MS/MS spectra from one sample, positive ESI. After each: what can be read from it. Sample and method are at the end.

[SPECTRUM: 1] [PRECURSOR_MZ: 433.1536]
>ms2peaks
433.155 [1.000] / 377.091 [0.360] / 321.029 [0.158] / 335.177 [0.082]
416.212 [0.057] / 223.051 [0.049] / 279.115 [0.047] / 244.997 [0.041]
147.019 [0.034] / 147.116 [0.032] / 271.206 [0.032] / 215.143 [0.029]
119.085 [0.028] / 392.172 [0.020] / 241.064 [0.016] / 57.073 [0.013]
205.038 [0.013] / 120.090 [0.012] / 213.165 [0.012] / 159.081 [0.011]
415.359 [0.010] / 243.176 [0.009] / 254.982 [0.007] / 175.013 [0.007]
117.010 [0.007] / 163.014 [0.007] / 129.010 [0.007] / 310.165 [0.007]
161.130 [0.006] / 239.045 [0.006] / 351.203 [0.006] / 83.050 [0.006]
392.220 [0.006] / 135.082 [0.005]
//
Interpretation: Likely formula C24H27O4P ([M+Na]+, ion C24H27NaO4P+). This ion alone may not settle the call. (p = 0.72). RT = 129 s.
Annotated peaks: 433.155: C24H27NaO4P+ precursor | 377.091: C20H19NaO4P+ (loss of C4H8) | 321.029: C16H11NaO4P+ (loss of C8H16) | 244.997: C10H7NaO4P+ (loss of C14H20) | 215.143: C15H19O+ | 119.085: C9H11+

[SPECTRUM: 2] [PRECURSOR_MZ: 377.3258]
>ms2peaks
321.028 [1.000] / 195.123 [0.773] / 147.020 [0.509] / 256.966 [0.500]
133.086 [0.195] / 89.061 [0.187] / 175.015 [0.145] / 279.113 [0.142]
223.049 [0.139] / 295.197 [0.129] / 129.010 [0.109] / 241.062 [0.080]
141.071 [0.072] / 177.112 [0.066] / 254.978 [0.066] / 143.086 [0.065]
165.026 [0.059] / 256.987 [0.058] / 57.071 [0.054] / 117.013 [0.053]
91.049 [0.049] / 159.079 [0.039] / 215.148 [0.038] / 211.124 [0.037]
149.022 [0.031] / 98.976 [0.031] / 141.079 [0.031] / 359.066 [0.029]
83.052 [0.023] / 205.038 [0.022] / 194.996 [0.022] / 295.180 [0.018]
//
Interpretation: Tentative composition C21H45O5+. RT = 126 s

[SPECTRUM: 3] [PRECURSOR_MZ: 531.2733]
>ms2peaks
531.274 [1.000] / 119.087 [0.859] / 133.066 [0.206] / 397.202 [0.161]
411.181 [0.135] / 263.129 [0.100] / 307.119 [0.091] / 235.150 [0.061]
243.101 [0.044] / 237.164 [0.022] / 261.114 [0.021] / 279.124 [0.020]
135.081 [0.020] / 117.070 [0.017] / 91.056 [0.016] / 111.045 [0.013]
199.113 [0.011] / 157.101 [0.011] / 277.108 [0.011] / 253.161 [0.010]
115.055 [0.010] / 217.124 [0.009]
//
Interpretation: Tentative composition C33H39O6+. This ion alone may not settle the call. (p = 0.87). RT = 127 s.
Annotated peaks: 531.274: C33H39O6+ precursor | 411.181: C24H27O6+ (loss of C9H12) | 397.202: C24H29O5+ (loss of C9H10O) | 307.119: C16H19O6+ | 263.129: C15H19O4+ | 243.101: C15H15O3+ | 235.150: C18H19+ | 119.087: C9H11+

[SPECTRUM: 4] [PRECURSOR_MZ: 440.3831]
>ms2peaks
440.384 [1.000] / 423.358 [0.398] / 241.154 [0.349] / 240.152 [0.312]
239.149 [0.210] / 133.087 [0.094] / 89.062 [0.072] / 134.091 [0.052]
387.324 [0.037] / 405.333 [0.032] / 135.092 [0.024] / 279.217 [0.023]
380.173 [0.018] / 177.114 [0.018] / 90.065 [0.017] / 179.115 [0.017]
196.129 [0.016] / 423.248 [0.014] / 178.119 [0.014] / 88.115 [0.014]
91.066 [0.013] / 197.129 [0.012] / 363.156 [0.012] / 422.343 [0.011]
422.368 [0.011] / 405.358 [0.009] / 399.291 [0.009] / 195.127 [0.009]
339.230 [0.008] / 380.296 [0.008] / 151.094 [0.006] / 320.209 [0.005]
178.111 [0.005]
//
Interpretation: Losses from the precursor: NH3 to 423.358. Low-mass fragments fit 133.087 C6H13O3+. Possible markers: 133.087 (polyethylene glycol unit). Formula: undetermined. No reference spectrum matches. RT = 127 s

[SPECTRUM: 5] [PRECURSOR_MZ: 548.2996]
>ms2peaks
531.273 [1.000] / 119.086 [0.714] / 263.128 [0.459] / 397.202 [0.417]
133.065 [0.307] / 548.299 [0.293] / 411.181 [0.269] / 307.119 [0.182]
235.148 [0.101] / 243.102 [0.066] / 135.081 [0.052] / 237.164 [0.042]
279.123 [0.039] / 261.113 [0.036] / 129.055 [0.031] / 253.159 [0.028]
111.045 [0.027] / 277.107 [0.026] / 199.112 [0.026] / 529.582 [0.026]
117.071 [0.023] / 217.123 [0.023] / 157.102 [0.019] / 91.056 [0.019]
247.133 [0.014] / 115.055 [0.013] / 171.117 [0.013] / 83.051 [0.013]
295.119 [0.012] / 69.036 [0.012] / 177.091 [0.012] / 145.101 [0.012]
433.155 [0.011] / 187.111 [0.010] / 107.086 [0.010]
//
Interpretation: Likely formula C33H38O6 ([M+NH4]+, ion C33H42NO6+). (p = 0.89). RT = 124 s.
Annotated peaks: 548.299: C33H42NO6+ precursor | 531.273: C33H39O6+ (loss of NH3) | 411.181: C24H27O6+ (loss of C9H15N) | 397.202: C24H29O5+ (loss of C9H13NO) | 307.119: C16H19O6+ | 263.128: C15H19O4+ | 243.102: C15H15O3+ | 237.164: C18H21+ | 235.148: C18H19+ | 135.081: C9H11O+ | 133.065: C9H9O+ | 119.086: C9H11+

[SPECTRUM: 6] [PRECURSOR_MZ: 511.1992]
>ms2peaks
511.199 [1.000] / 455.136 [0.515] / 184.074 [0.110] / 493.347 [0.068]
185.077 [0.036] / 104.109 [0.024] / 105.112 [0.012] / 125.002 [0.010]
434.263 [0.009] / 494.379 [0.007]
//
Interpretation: Likely formula C23H38O7P2 ([M+Na]+, ion C23H38NaO7P2+). This ion alone may not settle the call. (p = 0.71). RT = 124 s.
Annotated peaks: 511.199: C23H38NaO7P2+ precursor | 455.136: C19H30NaO7P2+ (loss of C4H8) | 184.074: C9H12O4+•

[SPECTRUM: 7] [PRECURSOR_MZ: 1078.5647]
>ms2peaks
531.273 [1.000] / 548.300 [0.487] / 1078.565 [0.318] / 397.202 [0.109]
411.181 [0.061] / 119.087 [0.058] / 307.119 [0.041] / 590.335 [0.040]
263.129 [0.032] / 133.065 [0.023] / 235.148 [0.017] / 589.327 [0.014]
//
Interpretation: Tentative composition C66H80NO12+. This ion alone may not settle the call. Some main peaks are unassigned, so the spectrum may be mixed. RT = 126 s

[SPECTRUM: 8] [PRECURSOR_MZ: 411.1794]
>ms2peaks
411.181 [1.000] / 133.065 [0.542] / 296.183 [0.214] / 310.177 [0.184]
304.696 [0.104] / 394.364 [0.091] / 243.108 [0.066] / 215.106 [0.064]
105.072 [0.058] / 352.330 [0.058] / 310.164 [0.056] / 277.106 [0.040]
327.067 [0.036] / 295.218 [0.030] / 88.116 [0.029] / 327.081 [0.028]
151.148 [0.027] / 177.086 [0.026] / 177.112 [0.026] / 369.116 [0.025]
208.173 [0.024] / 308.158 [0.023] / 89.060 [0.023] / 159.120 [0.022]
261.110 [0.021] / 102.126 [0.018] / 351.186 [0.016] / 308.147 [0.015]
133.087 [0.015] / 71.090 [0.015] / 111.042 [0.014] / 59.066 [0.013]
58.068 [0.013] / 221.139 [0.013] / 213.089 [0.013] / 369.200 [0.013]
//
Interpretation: Tentative composition C24H27O6+. RT = 126 s

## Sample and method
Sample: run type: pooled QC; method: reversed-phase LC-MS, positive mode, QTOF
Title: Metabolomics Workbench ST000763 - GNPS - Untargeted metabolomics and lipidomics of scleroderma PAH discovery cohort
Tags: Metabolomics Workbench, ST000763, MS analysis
